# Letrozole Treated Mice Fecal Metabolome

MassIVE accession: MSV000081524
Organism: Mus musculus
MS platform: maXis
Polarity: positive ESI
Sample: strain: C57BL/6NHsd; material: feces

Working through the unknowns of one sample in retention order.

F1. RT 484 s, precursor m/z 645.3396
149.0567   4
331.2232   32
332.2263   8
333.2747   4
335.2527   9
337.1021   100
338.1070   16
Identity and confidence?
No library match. Ranked ion formulas (unconfirmed): C37H50NaO8+ 0.14.

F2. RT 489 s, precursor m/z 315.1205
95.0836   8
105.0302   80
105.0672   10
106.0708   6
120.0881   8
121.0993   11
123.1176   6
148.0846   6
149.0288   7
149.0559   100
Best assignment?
Best ion formula, uncertain: C18H19O5+. A better scan would help confirm this. Some main peaks are unassigned, so the spectrum may be mixed.

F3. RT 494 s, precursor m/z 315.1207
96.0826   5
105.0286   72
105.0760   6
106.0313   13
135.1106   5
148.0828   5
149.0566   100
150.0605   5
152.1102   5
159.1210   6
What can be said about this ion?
Best ion formula, uncertain: C18H19O5+. A better scan would help confirm this. Some main peaks are unassigned, so the spectrum may be mixed.

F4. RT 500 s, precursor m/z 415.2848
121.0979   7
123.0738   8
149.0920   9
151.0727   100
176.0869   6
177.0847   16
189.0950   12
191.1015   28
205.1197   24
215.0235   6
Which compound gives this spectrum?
Best ion formula, uncertain: C26H39O4+. A better scan would help confirm this.
Assigned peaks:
- m/z 151.0727 C9H11O2+
- m/z 205.1197 C13H17O2+

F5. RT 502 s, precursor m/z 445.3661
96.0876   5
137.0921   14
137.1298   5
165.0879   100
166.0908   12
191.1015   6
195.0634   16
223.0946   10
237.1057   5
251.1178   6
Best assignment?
Best ion formula, uncertain: C29H49O3+. Some main peaks are unassigned, so the spectrum may be mixed.

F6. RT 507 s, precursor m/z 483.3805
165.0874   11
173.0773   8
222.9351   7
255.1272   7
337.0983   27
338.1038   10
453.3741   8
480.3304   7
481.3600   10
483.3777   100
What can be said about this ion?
Best ion formula, uncertain: C30H52NaO3+. A better scan would help confirm this.

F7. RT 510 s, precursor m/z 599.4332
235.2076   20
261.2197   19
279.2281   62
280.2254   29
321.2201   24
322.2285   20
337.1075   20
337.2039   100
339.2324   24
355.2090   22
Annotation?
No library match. Formula: undetermined.

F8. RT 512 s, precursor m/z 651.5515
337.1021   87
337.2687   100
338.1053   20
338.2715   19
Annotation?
Composition C38H76NaO6+; not identified further. Another ion of the same compound would help confirm this.

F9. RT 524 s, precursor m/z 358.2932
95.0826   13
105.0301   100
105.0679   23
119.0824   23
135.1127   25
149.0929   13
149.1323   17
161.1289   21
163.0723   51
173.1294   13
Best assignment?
Best ion formula, uncertain: C20H40NO4+. The call may need more than this one scan. Some main peaks are unassigned, so the spectrum may be mixed.

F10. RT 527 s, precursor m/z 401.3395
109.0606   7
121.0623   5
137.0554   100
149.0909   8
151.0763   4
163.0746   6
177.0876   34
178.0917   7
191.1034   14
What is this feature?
Best ion formula, uncertain: C27H45O2+. The call may need more than this one scan. Some main peaks are unassigned, so the spectrum may be mixed.

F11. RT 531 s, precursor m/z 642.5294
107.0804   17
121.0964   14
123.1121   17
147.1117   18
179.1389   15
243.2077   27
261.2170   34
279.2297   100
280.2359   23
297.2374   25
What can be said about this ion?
Ion C37H72NO7+, likely [M+NH4]+ of C37H68O7; structure open. A better scan would help confirm this.
Assigned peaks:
- m/z 243.2077 C18H27+
- m/z 261.2170 C18H29O+
- m/z 279.2297 C18H31O2+
- m/z 297.2374 C18H33O3+

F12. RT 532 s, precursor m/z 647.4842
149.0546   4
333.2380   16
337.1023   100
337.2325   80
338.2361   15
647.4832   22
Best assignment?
Best ion formula, uncertain: C37H68NaO7+. Another ion of the same compound would help confirm this.

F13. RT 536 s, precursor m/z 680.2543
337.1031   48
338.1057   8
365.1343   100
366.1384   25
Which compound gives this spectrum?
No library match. Ranked ion formulas (unconfirmed): C32H42NO15+ 0.27.

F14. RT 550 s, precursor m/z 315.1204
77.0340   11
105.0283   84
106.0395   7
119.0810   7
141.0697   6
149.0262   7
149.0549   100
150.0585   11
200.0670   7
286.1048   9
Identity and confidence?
Composition C18H19O5+; not identified further. A better scan would help confirm this. Some main peaks are unassigned, so the spectrum may be mixed.

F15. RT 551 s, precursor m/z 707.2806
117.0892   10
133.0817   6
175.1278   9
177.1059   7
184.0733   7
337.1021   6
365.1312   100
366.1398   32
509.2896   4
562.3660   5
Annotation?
[2M+Na]+ of C20H22O5; best candidate, uncertain: Di(propylene glycol) dibenzoate, CC(COCC(C)OC(=O)c1ccccc1)OC(=O)c1ccccc1. Likely class: Benzene and substituted derivatives. Another ion of the same compound would help confirm this.
Assigned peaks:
- m/z 117.0892 C6H13O2+
- m/z 365.1312 C20H22NaO5+

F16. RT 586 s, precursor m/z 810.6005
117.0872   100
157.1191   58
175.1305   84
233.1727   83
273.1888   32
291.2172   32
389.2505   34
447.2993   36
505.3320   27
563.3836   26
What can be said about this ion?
Best ion formula, uncertain: C46H85NO8P+. A better scan would help confirm this.
Assigned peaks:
- m/z 175.1305 C9H19O3+
- m/z 233.1727 C12H25O4+
- m/z 291.2172 C18H29NO2+•
- m/z 447.2993 C27H44O3P+
- m/z 563.3836 C33H56O5P+

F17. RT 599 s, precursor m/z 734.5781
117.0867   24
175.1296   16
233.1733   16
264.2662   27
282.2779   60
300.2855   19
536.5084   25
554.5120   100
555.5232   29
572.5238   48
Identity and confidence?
Ion C40H80NO10+, likely [M+H]+ of C40H79NO10; structure open. Likely class: Sphingolipids. A better scan would help confirm this.
Assigned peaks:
- m/z 233.1733 C12H25O4+
- m/z 264.2662 C18H34N+
- m/z 282.2779 C18H36NO+
- m/z 300.2855 C18H38NO2+
- m/z 554.5120 C34H68NO4+

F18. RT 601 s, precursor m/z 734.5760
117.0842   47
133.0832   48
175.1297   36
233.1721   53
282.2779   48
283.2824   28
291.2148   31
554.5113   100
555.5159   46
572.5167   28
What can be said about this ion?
Best ion formula, uncertain: C40H80NO10+.
Assigned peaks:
- m/z 175.1297 C9H19O3+
- m/z 233.1721 C12H25O4+
- m/z 282.2779 C18H36NO+
- m/z 291.2148 C15H31O5+
- m/z 554.5113 C34H68NO4+
- m/z 572.5167 C34H70NO5+

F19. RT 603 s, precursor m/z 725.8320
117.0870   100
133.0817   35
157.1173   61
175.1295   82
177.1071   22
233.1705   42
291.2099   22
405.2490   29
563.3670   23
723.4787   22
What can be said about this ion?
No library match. Formula: undetermined.

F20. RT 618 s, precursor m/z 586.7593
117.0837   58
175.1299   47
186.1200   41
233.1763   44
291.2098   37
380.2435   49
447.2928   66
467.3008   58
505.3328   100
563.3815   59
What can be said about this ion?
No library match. Formula: undetermined.

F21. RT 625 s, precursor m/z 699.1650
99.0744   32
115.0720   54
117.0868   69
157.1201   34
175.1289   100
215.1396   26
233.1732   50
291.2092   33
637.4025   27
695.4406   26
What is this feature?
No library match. Formula: undetermined.

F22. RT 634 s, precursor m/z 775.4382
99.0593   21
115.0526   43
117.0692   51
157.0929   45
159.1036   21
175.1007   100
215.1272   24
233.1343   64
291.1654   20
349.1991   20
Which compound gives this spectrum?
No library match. Formula: undetermined. By mass alone: 117.0692 C9H9+, 115.0526 C9H7+.

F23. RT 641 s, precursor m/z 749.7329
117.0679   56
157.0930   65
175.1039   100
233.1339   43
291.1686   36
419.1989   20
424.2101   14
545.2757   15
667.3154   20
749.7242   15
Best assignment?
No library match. Formula: undetermined. By mass alone: 117.0679 C9H9+.

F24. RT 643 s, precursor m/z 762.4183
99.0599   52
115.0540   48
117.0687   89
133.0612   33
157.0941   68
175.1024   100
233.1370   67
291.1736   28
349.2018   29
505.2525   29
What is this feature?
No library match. Formula: undetermined. By mass alone: 117.0687 C9H9+, 115.0540 C9H7+.

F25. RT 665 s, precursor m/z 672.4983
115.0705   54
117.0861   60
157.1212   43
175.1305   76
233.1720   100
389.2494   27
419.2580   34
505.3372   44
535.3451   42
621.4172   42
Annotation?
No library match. Formula: undetermined. By mass alone: 157.1212 C9H17O2+.

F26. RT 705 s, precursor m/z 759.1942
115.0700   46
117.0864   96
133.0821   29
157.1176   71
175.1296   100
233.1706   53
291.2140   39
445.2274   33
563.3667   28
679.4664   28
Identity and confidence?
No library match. Formula: undetermined.

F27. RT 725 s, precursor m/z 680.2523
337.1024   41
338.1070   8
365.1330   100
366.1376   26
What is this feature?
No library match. Ranked ion formulas (unconfirmed): C32H42NO15+ 0.34.

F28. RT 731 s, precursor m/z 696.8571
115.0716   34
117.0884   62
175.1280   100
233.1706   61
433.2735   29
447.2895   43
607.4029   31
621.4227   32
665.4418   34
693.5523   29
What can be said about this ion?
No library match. Formula: undetermined.

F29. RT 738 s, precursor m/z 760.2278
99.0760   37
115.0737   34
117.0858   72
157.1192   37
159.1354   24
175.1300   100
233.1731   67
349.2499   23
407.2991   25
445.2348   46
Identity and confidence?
Best ion formula, uncertain: C32H42NO20+.

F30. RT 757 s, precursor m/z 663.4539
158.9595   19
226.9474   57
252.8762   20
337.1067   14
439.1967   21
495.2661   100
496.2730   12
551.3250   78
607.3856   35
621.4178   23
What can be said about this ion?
Composition C42H64O4P+; not identified further.

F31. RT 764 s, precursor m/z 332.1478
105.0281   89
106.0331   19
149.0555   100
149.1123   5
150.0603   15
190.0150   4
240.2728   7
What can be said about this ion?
Best ion formula, uncertain: C18H22NO5+. The call may need more than this one scan. Some main peaks are unassigned, so the spectrum may be mixed.

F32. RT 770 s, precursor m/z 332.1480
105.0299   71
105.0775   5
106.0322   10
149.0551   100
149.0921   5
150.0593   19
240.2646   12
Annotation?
Best ion formula, uncertain: C18H22NO5+. The call may need more than this one scan. Some main peaks are unassigned, so the spectrum may be mixed.

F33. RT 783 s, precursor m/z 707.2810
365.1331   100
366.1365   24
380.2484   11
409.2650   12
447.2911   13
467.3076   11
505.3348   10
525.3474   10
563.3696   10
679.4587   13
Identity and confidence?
Best ion formula, uncertain: C40H44NaO10+.

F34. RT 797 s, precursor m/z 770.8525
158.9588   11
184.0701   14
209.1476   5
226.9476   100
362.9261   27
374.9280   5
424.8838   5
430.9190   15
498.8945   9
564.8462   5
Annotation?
Probably not a sample metabolite as such: salt cluster ion, C11H7O18F6Na10+. A better scan would help confirm this.
